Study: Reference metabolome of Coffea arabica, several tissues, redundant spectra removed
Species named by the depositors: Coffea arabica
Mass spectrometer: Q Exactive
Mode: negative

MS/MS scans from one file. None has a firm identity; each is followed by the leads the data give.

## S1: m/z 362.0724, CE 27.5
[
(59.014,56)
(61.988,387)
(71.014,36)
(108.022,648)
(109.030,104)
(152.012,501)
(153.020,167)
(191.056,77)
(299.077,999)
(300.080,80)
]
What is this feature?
Ranked ion formulas (unconfirmed): C13H16NO11- (score 0.77, explains 85%). Assuming C13H16NO11-: assigned ions: 191.056 C7H11O6-, 153.020 C7H5O4-, 109.030 C6H5O2-, 59.014 C2H3O2-.

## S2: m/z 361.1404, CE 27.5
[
(122.061,151) (C7H8NO-)
(145.053,184) (C9H7NO-•)
(160.040,550) (C9H6NO2-)
(161.048,264) (C9H7NO2-•)
(176.035,111) (C9H6NO3-)
(189.043,726) (C10H7NO3-•)
(193.038,147) (C9H7NO4-•)
(221.033,153) (C10H7NO5-•)
(221.069,215)
(255.114,154) (C15H15N2O2-)
(267.113,298) (C16H15N2O2- (loss of C2H6O4))
(299.104,116) (C16H15N2O4- (loss of C2H6O2))
(311.103,404) (C17H15N2O4- (loss of CH6O2))
(329.114,169)
(331.129,225)
(343.129,999)
(344.133,125)
(361.139,293) (C18H21N2O6- (precursor))
]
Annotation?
Likely formula C18H22N2O6 ([M-H]-, ion C18H21N2O6-). Confidence 0.93.

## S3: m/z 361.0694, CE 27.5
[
(59.014,266) (C2H3O2-)
(71.014,151) (C3H3O2-)
(85.029,103) (C4H5O2-)
(87.009,107) (C3H3O3-)
(93.035,387) (C6H5O-)
(96.960,153)
(119.050,330) (C8H7O-)
(163.040,425) (C9H7O3-)
(173.045,301) (C7H9O5-)
(178.063,238) (C10H10O3-•)
(188.048,292) (C11H8O3-•)
(191.056,999) (C7H11O6-)
(192.060,155)
(221.082,893) (C12H13O4-)
(257.082,96) (C15H13O4-)
(265.072,619) (C13H13O6- (loss of C2H5ClO2))
(325.092,128)
(361.069,172) (C15H18ClO8- (precursor))
]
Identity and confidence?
Ion formula probably C15H18ClO8-. Confidence 0.86.

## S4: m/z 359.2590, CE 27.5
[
(59.014,12) (C2H3O2-)
(61.988,5)
(70.897,5)
(89.024,5) (C3H5O3-)
(217.002,5)
(359.259,999) (C23H35O3- (precursor))
]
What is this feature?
Ion formula probably C23H35O3-. Confidence 0.89.

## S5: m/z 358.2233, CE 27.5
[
(59.014,62) (C2H3O2-)
(61.988,999)
(89.025,31)
]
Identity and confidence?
Ion formula probably C18H32NO6-. Confidence 0.83.

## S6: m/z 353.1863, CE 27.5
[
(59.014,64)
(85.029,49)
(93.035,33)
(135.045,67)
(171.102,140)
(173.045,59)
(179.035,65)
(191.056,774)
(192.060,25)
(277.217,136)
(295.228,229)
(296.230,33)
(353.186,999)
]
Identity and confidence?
Low-mass fragments fit 85.029 C4H5O2-, 59.014 C2H3O2-.

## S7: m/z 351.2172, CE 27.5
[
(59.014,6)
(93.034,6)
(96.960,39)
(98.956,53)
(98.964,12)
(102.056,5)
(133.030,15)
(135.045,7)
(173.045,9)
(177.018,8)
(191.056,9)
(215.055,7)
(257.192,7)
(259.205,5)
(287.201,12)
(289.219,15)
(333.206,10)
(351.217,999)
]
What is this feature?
Ion formula probably C20H31O5-.

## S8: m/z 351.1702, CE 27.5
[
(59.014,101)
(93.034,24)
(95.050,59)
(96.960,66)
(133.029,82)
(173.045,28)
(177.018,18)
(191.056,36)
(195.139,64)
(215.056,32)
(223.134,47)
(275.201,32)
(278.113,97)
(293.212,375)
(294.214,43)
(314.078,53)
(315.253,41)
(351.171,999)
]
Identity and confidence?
Low-mass fragments fit 95.050 C6H7O-, 93.034 C6H5O-, 59.014 C2H3O2-.
